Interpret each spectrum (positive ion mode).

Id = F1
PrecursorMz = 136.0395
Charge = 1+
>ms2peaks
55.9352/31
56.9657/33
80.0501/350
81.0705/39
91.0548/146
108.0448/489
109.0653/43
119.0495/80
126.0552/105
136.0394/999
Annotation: Losses from the precursor: CO to 108.0448. Likely 5-Aminosalicylic acid, Nc1ccc(O)c(C(=O)O)c1 (C7H7NO3, [M+H-H2O]+). Eluted at 0.7 min.
Structure candidates for C7H7NO3 [M+H-H2O]+, most likely first: 89% 5-Aminosalicylic acid, Nc1ccc(O)c(C(=O)O)c1 | 11% not listed

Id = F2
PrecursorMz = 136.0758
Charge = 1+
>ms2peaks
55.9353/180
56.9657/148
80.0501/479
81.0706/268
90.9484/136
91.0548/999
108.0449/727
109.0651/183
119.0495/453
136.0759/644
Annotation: Losses from the precursor: NH3 to 119.0495, HCN to 109.0651, C2H4 to 108.0449, CH3NO to 91.0548. The ion is C8H10NO+. This scan alone may not settle the call. Eluted at 0.7 min.

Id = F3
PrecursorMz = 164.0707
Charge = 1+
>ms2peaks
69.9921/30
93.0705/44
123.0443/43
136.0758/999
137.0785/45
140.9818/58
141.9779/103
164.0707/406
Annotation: Losses from the precursor: CO to 136.0758. Likely formula C9H9NO2 ([M+H]+, ion C9H10NO2+). This scan alone may not settle the call. Eluted at 2.0 min.
Structure candidates for C9H9NO2 [M+H]+, most likely first: 10% 6-methyl-4H-1,2-benzoxazin-3-one, Cc1ccc2c(c1)CC(=O)NO2 | 7% 5-methyl-4H-1,2-benzoxazin-3-one, Cc1cccc2c1CC(=O)NO2 | 6% 3,4-dihydro-2H-pyrano[3,2-c]pyridine-8-carbaldehyde, O=Cc1cncc2c1OCCC2 | 77% not listed

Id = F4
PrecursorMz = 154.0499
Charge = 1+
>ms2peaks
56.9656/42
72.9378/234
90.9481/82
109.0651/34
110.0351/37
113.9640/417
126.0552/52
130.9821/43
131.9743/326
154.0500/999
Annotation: Likely inorganic or metal-containing ion. Eluted at 0.6 min.

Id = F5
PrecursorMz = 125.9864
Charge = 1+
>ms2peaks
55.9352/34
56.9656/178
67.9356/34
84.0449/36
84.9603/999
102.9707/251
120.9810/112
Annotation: Probably not a sample metabolite as such: calcium adduct ion, CaC3H4NO2+. Eluted at 1.1 min.

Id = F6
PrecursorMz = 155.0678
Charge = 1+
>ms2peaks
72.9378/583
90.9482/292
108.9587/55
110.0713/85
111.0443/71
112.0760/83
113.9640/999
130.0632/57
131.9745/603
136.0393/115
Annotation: Small ions: 111.0443 C6H7O2+, 110.0713 C5H8N3+. Eluted at 0.7 min.

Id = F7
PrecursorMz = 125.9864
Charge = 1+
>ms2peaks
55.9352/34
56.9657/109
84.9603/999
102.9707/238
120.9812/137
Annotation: Probably not a sample metabolite as such: calcium adduct ion, CaC3H4NO2+. Eluted at 1.6 min.

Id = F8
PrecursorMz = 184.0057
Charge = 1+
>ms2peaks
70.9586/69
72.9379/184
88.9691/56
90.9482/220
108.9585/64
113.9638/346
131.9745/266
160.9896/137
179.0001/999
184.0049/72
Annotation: Likely inorganic or metal-containing ion. Eluted at 1.1 min.

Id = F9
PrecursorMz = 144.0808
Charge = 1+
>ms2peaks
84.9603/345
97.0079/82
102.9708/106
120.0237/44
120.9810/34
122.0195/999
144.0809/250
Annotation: Ion formula probably C10H10N+. The call may need more than this one scan. Much of the strong signal is not assigned to this ion. Eluted at 0.8 min.

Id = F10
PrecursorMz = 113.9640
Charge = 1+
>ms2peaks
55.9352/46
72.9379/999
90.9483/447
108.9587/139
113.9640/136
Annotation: Probably not a sample metabolite as such: iron adduct ion, FeC2H4NO+. Eluted at 1.8 min.

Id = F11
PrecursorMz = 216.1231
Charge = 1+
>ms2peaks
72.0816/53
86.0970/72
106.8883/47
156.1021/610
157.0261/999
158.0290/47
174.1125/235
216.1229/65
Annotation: Losses from the precursor: C2H2O to 174.1125, C2H4O2 to 156.1021. Ion formula probably C10H18NO4+. Much of the strong signal is not assigned to this ion. Eluted at 1.0 min.

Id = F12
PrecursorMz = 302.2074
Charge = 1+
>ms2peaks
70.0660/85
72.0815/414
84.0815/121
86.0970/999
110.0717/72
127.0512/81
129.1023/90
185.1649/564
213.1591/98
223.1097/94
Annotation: Tentatively Ile-Val-Ala, CCC(C)C(N)C(=O)NC(C(=O)NC(C)C(=O)O)C(C)C or a related isomer (C14H27N3O4, [M+H]+). Eluted at 0.7 min.
Structure candidates for C14H27N3O4 [M+H]+, most likely first: 24% Ile-Val-Ala, CCC(C)C(N)C(=O)NC(C(=O)NC(C)C(=O)O)C(C)C | 4% Val-Ile-Ala, CCC(C)C(NC(=O)C(N)C(C)C)C(=O)NC(C)C(=O)O | 3% Leu-Val-Ala, CC(C)CC(N)C(=O)NC(C(=O)NC(C)C(=O)O)C(C)C | 69% not listed

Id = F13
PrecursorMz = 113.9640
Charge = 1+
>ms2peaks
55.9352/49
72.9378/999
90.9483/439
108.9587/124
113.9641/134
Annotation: Probably not a sample metabolite as such: iron adduct ion, FeC2H4NO+. Eluted at 1.3 min.

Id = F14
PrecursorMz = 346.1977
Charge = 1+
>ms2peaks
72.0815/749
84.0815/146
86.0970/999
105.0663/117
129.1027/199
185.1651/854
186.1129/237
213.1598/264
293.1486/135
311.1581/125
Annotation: Tentatively Leu-Asp-Val, CC(C)CC(N)C(=O)NC(CC(=O)O)C(=O)NC(C(=O)O)C(C)C or a related isomer (C15H27N3O6, [M+H]+). Likely class: Polypeptides. Eluted at 0.6 min.

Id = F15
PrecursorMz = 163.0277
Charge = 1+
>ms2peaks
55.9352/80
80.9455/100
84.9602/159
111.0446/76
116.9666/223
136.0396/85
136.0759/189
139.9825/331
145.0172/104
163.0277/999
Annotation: Likely inorganic or metal-containing ion. Eluted at 1.0 min.

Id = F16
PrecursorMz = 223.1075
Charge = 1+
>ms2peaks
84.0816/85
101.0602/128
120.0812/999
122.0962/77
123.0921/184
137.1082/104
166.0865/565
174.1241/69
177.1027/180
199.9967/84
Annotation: Losses from the precursor: CH2O2 to 177.1027, C3H2O3 to 137.1082. Likely Glycyl-phenylalanine, NCC(=O)NC(Cc1ccccc1)C(=O)O or a close isomer (C11H14N2O3, [M+H]+). Likely class: Carboxylic acids and derivatives. Eluted at 0.9 min.
Structure candidates for C11H14N2O3 [M+H]+, most likely first: 89% Glycyl-phenylalanine, NCC(=O)NC(Cc1ccccc1)C(=O)O | 11% not listed

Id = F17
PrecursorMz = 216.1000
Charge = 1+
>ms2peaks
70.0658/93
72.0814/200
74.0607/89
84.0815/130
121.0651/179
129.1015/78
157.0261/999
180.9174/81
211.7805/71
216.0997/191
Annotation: Losses from the precursor: C3H9N to 157.0261. Ion formula probably C11H15NNaO2+. This scan alone may not settle the call. Eluted at 0.7 min.

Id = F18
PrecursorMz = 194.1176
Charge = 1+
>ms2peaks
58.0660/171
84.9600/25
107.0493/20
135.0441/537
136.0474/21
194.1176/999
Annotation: Losses from the precursor: C3H9N to 135.0441. [M]+ of C11H16NO2; best candidate, uncertain: (4-carboxyphenyl)methyl-trimethylazanium, C[N+](C)(C)Cc1ccc(C(=O)O)cc1. Eluted at 1.6 min.
Structure candidates for C11H16NO2 [M]+, most likely first: 58% (4-carboxyphenyl)methyl-trimethylazanium, C[N+](C)(C)Cc1ccc(C(=O)O)cc1 | 6% (3-carboxyphenyl)methyl-trimethylazanium, C[N+](C)(C)Cc1cccc(C(=O)O)c1 | 36% not listed

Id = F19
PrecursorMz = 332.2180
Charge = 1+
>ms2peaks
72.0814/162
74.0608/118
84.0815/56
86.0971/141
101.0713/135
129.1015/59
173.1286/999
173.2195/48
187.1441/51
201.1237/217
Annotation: Likely formula C15H29N3O5 ([M+H]+, ion C15H30N3O5+). Likely class: Carboxylic acids and derivatives. Eluted at 2.0 min.
Structure candidates for C15H29N3O5 [M+H]+, most likely first: 21% Thr-Val-Leu, CC(C)CC(NC(=O)C(NC(=O)C(N)C(C)O)C(C)C)C(=O)O | 9% Thr-Val-Ile, CCC(C)C(NC(=O)C(NC(=O)C(N)C(C)O)C(C)C)C(=O)O | 70% not listed

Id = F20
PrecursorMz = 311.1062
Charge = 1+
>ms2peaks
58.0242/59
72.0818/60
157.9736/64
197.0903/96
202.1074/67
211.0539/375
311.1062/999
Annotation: Tentative formulas, best first: C14H19N2O4S+ 0.13. Eluted at 2.1 min.

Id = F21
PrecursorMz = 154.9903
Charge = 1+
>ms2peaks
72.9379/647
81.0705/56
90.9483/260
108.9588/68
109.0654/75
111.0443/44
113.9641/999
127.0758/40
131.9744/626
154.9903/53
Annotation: Likely inorganic or metal-containing ion. Eluted at 2.1 min.

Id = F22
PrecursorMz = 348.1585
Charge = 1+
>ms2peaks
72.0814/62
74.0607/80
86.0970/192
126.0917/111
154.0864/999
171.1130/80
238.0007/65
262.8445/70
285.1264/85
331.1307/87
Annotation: Ion formula probably C14H26N3O5S+. Eluted at 0.7 min.

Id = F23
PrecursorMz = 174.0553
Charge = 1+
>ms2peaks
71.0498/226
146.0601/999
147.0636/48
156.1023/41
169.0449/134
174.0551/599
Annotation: Losses from the precursor: CO to 146.0601. [M+H]+ of C10H7NO2; best candidate, uncertain: 2-quinolinecarboxylic acid, O=C(O)c1ccc2ccccc2n1. Eluted at 1.1 min.
Structure candidates for C10H7NO2 [M+H]+, most likely first: 62% 2-quinolinecarboxylic acid, O=C(O)c1ccc2ccccc2n1 | 38% not listed

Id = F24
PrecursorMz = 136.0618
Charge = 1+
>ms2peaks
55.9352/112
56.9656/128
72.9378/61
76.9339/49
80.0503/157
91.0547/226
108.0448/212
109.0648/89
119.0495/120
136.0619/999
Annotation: Ion formula probably C5H6N5+. This scan alone may not settle the call. Eluted at 0.8 min.

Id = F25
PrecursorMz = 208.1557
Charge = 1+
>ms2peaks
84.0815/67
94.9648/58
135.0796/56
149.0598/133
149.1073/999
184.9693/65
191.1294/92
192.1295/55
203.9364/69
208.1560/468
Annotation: Likely formula C10H17N5 ([M+H]+, ion C10H18N5+). Eluted at 0.9 min.
Structure candidates for C10H17N5 [M+H]+, most likely first: 16% 2-[4-(pyridin-2-ylamino)butyl]guanidine, NC(N)=NCCCCNc1ccccn1 | 3% Cc1cc(N)nc(CCCN=C(N)N)c1 (in silico) | 81% not listed

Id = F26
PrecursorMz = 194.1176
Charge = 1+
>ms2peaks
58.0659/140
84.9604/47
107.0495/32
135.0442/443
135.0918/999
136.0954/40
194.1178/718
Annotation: Losses from the precursor: C3H9N to 135.0442. Ion formula probably C11H16NO2+. Eluted at 0.6 min.

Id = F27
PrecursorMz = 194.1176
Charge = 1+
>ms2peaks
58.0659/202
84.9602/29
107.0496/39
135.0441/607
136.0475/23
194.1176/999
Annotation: Losses from the precursor: C3H9N to 135.0441. [M]+ of C11H16NO2; best candidate, uncertain: (4-carboxyphenyl)methyl-trimethylazanium, C[N+](C)(C)Cc1ccc(C(=O)O)cc1. Eluted at 1.1 min.
Structure candidates for C11H16NO2 [M]+, most likely first: 58% (4-carboxyphenyl)methyl-trimethylazanium, C[N+](C)(C)Cc1ccc(C(=O)O)cc1 | 6% (3-carboxyphenyl)methyl-trimethylazanium, C[N+](C)(C)Cc1cccc(C(=O)O)c1 | 36% not listed

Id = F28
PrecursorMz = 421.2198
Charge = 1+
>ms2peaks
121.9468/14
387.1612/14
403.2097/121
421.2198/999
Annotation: Losses from the precursor: H2O to 403.2097. Ion formula probably C21H34NaO7+. Eluted at 1.8 min.

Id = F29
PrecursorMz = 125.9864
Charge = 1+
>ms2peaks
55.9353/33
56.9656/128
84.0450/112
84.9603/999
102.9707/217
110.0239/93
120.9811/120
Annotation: Probably not a sample metabolite as such: calcium adduct ion, CaC3H4NO2+. Eluted at 0.6 min.

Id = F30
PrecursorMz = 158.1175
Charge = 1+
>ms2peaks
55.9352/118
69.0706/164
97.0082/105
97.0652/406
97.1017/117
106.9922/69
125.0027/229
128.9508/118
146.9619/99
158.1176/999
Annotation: The ion is C8H16NO2+. Eluted at 2.0 min.

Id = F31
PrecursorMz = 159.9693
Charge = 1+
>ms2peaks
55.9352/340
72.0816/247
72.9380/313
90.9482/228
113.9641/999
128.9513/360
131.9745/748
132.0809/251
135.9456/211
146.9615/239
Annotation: Likely inorganic or metal-containing ion. Eluted at 1.8 min.

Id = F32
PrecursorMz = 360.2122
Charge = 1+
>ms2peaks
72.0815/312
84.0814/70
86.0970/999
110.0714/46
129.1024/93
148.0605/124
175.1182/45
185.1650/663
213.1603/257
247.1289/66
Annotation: Tentatively Ile-Val-Glu, CCC(C)C(N)C(=O)NC(C(=O)NC(CCC(=O)O)C(=O)O)C(C)C or a related isomer (C16H29N3O6, [M+H]+). Likely class: Polypeptides. Eluted at 0.6 min.
Structure candidates for C16H29N3O6 [M+H]+, most likely first: 18% Leu-Val-Glu, CC(C)CC(N)C(=O)NC(C(=O)NC(CCC(=O)O)C(=O)O)C(C)C | 9% Ile-Val-Glu, CCC(C)C(N)C(=O)NC(C(=O)NC(CCC(=O)O)C(=O)O)C(C)C | 4% Val-Leu-Glu, CC(C)CC(NC(=O)C(N)C(C)C)C(=O)NC(CCC(=O)O)C(=O)O | 69% not listed

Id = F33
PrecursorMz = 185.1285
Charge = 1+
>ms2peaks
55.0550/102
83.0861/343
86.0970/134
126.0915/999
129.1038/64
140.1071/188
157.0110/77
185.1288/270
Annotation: Losses from the precursor: CH3NO to 140.1071. Likely formula C9H16N2O2 ([M+H]+, ion C9H17N2O2+). Eluted at 1.6 min.

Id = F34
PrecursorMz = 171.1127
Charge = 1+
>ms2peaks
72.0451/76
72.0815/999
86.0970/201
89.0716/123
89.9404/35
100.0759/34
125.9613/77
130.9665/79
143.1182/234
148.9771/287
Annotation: Losses from the precursor: CO to 143.1182. Likely formula C8H14N2O2 ([M+H]+, ion C8H15N2O2+). Eluted at 2.1 min.
Structure candidates for C8H14N2O2 [M+H]+, most likely first: 10% 2-methyl-5-propan-2-yl-2,5-dihydropyrazine-3,6-diol, CC1N=C(O)C(C(C)C)N=C1O | 4% 3-(2-methylpropyl)piperazine-2,5-dione, CC(C)CC1NC(=O)CNC1=O | 86% not listed

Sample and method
Sample origin: Rattus norvegicus
Acquired on: Q Exactive
Study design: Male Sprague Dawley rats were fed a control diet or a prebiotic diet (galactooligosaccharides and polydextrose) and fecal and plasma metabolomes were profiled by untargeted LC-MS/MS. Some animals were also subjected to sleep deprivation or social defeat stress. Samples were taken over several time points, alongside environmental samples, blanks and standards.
Sample: treatment: control diet; sleep: ad libitum; strain: Sprague Dawley; extract: methanol-water methanol-water (1:1); method: C18 reverse phase, positive mode, Q Exactive; latitude and longitude as deposited: 42.06 N, 87.67 W; time: time point 4; material: feces
Project: ONR Primary - Stool and Plasma
